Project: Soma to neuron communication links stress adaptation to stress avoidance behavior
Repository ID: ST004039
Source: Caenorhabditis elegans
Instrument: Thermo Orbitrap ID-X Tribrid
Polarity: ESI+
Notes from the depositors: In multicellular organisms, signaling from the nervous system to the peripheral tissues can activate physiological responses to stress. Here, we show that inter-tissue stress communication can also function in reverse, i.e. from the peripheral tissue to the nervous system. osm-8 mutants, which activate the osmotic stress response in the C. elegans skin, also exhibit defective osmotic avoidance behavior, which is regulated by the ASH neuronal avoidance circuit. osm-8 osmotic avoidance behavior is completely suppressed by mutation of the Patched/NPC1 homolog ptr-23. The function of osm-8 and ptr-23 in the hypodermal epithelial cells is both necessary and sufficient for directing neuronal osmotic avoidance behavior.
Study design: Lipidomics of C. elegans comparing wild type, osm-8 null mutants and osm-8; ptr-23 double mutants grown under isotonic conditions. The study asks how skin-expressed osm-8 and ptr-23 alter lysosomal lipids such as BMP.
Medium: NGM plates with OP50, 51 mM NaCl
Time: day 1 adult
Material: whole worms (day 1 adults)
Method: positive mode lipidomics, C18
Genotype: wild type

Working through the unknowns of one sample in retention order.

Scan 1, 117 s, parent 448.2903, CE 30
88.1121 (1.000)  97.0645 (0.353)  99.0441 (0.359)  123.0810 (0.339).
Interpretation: Tentative composition C22H42NO8+. The spectrum may be mixed.
Assigned peaks: 88.1121 C5H14N+ | 97.0645 C6H9O+ | 99.0441 C5H7O2+ | 123.0810 C8H11O+

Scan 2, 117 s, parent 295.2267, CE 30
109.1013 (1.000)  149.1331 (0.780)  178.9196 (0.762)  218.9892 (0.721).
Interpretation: Ion formula C18H31O3+; adduct and structure open. A better scan would help confirm this. The spectrum may be mixed.
Assigned peaks: 109.1013 C8H13+ | 149.1331 C11H17+
Possible structures for C18H30O3 [M+H]+ (probability): CCCCC(=O)OC(C)CCC1=C(C)C(=O)CCC1(C)C (0.07) | other (0.93)

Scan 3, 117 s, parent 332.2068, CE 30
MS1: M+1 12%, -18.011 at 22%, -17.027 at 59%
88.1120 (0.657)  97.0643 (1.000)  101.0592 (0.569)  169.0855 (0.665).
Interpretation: Tentative composition C16H30NO6+. A better scan would help confirm this.
Assigned peaks: 88.1120 C5H14N+ | 97.0643 C6H9O+ | 101.0592 C5H9O2+ | 169.0855 C9H13O3+

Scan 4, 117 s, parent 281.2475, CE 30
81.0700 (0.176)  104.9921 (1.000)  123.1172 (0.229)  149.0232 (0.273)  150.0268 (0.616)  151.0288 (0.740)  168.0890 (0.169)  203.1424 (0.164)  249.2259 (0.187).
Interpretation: Tentative composition C18H33O2+. A better scan would help confirm this. Much of the strong signal is not assigned to this ion. The spectrum may be mixed.

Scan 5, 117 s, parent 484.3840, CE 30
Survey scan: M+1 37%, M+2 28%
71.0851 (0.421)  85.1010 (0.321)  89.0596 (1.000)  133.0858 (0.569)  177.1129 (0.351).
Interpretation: Tentatively CCCCCCCCCCOCCOCCOCCOCCOCCOCCOCCO or a related isomer (C24H50O8, [M+NH4]+). Likely class: Organooxygen compounds.
Assigned peaks: 71.0851 C5H11+ | 85.1010 C6H13+ | 89.0596 C4H9O2+ | 133.0858 C6H13O3+
Possible structures for C24H50O8 [M+NH4]+ (probability): CCCCCCCCCCOCCOCCOCCOCCOCCOCCOCCO (0.69) | other (0.31)

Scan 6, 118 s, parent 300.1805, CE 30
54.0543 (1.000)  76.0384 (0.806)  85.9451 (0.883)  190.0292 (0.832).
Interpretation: Tentative composition C15H26NO5+. A better scan would help confirm this. The spectrum may be mixed.

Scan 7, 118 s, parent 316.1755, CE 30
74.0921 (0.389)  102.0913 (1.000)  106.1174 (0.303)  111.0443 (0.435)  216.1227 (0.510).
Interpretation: Ion formula C15H26NO6+; adduct and structure open. A better scan would help confirm this. The spectrum may be mixed.
Assigned peaks: 102.0913 C5H12NO+ | 111.0443 C6H7O2+ | 216.1227 C10H18NO4+

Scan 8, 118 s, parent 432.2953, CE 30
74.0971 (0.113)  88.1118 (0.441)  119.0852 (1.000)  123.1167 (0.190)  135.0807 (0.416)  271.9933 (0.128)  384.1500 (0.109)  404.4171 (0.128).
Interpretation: Small ions: 123.1167 C9H15+, 119.0852 C9H11+, 88.1118 C5H14N+. Formula: undetermined. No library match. The spectrum may be mixed.

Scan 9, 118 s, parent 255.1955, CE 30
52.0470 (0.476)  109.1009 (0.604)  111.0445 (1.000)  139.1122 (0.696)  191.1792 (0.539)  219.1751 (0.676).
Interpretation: Tentative composition C15H27O3+. The spectrum may be mixed.
Assigned peaks: 109.1009 C8H13+ | 111.0445 C6H7O2+ | 139.1122 C9H15O+ | 191.1792 C14H23+ (loss of CH2O2 + H2O)
Possible structures for C15H26O3 [M+H]+ (probability): Orientalol E, CC(C)C12CCC(C)(O1)C1CCC(C)(O)C1C2O (0.16) | CC1(O)CCC2(C)C3CCC(C)(C)C2(O3)C(O)C1 (0.15) | CC1CCC(CC2(C(=O)O)CCC(C)(C)CC2)O1 (0.06) | other (0.63)

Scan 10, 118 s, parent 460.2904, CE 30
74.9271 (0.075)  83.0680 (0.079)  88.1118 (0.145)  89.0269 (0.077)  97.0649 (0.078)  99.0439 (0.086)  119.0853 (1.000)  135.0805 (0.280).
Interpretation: Tentative formulas, best first: C23H42NO8+ (score 0.89, explains 75%). If C23H42NO8+: assigned ions: 135.0805 C9H11O+, 119.0853 C9H11+, 99.0439 C5H7O2+, 97.0649 C6H9O+. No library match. The spectrum may be mixed.

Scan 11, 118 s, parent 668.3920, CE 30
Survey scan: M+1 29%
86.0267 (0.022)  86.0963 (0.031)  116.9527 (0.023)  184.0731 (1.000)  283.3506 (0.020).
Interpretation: Tentative formulas, best first: C35H59NO9P+ (score 0.61, explains 73%). Top candidate: [M+H]+ of C35H58NO9P. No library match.

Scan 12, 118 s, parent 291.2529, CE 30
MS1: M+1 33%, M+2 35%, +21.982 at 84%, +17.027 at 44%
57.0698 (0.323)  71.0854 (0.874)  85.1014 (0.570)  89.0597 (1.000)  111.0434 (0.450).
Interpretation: Tentatively 2-[2-(2-decoxyethoxy)ethoxy]ethanol, CCCCCCCCCCOCCOCCOCCO or a related isomer (C16H34O4, [M+H]+). Likely class: Organooxygen compounds.
Assigned peaks: 57.0698 C4H9+ | 71.0854 C5H11+ | 85.1014 C6H13+
Possible structures for C16H34O4 [M+H]+ (probability): 2-[2-(2-decoxyethoxy)ethoxy]ethanol, CCCCCCCCCCOCCOCCOCCO (0.52) | other (0.48)

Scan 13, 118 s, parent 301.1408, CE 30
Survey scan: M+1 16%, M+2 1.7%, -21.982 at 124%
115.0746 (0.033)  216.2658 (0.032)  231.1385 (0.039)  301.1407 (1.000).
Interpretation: Tentative composition C16H22NaO4+. A better scan would help confirm this.

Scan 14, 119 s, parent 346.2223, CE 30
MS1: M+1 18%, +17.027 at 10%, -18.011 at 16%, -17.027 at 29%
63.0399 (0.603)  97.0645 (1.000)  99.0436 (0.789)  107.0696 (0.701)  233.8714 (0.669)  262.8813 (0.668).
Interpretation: Tentative composition C17H32NO6+.
Assigned peaks: 97.0645 C6H9O+ | 99.0436 C5H7O2+ | 107.0696 C4H11O3+

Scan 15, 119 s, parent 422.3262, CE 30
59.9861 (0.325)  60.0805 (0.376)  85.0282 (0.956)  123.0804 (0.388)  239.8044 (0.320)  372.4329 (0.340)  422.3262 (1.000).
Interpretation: Tentative composition C25H44NO4+. The spectrum may be mixed.
Assigned peaks: 60.0805 C3H10N+ | 85.0282 C4H5O2+ | 123.0804 C8H11O+ | 422.3262 C25H44NO4+ (precursor)

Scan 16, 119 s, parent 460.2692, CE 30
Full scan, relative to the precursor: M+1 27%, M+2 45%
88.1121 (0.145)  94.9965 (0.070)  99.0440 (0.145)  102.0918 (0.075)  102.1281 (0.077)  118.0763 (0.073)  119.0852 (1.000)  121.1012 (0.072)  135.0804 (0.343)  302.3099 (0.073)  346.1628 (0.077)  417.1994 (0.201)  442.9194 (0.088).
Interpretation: Tentative composition C26H38NO6+. A better scan would help confirm this.
Assigned peaks: 94.9965 CH3O5+ | 99.0440 C5H7O2+ | 119.0852 C9H11+ | 121.1012 C9H13+ | 135.0804 C9H11O+

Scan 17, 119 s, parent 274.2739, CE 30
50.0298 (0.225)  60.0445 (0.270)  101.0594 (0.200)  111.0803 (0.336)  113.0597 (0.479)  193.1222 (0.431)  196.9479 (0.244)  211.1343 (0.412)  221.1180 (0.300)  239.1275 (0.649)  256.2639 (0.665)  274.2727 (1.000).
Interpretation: Tentative composition C16H36NO2+. The spectrum may be mixed.

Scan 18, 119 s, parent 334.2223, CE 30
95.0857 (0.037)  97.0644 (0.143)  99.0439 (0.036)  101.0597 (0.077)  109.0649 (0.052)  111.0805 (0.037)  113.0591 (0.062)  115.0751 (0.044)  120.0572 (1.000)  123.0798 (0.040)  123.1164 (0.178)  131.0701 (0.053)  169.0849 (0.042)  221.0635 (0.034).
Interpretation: Ion C16H32NO6+, likely [M+NH4]+ of C16H28O6; structure open. The spectrum may be mixed.
Assigned peaks: 97.0644 C6H9O+ | 101.0597 C5H9O2+ | 109.0649 C7H9O+ | 113.0591 C6H9O2+ | 115.0751 C6H11O2+ | 120.0572 C8H8O+• | 123.1164 C9H15+ | 131.0701 C6H11O3+ | 169.0849 C9H13O3+

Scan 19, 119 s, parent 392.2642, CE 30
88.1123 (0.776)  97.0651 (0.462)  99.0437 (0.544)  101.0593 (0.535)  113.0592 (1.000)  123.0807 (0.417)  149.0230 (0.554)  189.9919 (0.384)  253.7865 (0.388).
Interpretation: Tentative composition C19H38NO7+. The spectrum may be mixed.
Assigned peaks: 88.1123 C5H14N+ | 97.0651 C6H9O+ | 99.0437 C5H7O2+ | 101.0593 C5H9O2+ | 113.0592 C6H9O2+ | 123.0807 C8H11O+ | 149.0230 C8H5O3+

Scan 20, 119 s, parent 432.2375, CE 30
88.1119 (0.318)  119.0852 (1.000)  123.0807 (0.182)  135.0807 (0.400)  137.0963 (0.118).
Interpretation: Tentative composition C24H34NO6+. The spectrum may be mixed.
Assigned peaks: 88.1119 C5H14N+ | 119.0852 C9H11+ | 123.0807 C8H11O+ | 135.0807 C9H11O+ | 137.0963 C9H13O+

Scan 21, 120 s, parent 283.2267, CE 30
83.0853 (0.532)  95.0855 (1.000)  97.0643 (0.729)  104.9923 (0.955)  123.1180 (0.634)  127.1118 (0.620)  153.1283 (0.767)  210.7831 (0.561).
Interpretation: Tentative composition C17H31O3+. The spectrum may be mixed.

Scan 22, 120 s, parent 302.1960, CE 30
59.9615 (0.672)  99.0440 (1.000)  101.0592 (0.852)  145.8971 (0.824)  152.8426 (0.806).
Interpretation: Tentative composition C15H28NO5+. The spectrum may be mixed.

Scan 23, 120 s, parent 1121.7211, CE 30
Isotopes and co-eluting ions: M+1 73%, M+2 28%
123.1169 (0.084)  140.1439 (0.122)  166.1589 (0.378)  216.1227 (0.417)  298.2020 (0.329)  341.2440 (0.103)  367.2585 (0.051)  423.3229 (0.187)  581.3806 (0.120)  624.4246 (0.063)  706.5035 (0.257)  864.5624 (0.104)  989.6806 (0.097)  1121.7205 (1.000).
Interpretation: Small ions: 166.1589 C11H20N+, 123.1169 C9H15+. Formula: undetermined. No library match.

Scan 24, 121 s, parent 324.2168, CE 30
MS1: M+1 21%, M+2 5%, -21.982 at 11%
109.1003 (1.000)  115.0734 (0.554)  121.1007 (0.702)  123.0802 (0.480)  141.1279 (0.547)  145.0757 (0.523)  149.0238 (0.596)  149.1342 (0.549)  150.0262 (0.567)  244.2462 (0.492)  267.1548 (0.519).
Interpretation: Tentative composition C18H30NO4+.
Assigned peaks: 109.1003 C8H13+ | 121.1007 C9H13+ | 123.0802 C8H11O+ | 141.1279 C9H17O+ | 149.0238 C8H5O3+

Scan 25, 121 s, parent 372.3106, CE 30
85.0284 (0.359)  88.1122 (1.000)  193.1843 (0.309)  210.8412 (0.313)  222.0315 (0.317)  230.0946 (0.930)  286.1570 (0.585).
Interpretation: Tentative composition C21H42NO4+. Much of the strong signal is not assigned to this ion. The spectrum may be mixed.

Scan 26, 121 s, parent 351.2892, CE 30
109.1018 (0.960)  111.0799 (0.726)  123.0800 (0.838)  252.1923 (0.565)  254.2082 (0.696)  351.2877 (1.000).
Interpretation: Tentative composition C22H39O3+. The spectrum may be mixed.
Assigned peaks: 109.1018 C8H13+ | 111.0799 C7H11O+ | 123.0800 C8H11O+ | 351.2877 C22H39O3+ (precursor)
Possible structures for C22H38O3 [M+H]+ (probability): 4-hydroxy-6-heptadecylpyran-2-one, CCCCCCCCCCCCCCCCCc1cc(O)cc(=O)o1 (0.26) | (3-dodecyl-2-oxo-3-prop-2-enylcyclopentyl) acetate, C=CCC1(CCCCCCCCCCCC)CCC(OC(C)=O)C1=O (0.03) | other (0.71)

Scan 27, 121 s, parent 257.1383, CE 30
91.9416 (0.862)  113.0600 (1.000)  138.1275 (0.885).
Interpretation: Ion formula C13H21O5+; adduct and structure open. Another ion of the same compound would help confirm this. The spectrum may be mixed.

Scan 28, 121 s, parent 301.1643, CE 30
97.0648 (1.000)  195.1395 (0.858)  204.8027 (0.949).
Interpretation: Tentative composition C15H25O6+. A better scan would help confirm this. The spectrum may be mixed.

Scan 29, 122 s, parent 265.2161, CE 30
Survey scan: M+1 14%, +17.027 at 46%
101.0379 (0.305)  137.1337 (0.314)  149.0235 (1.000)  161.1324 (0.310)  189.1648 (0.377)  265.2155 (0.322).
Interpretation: Tentative composition C17H29O2+. A better scan would help confirm this.
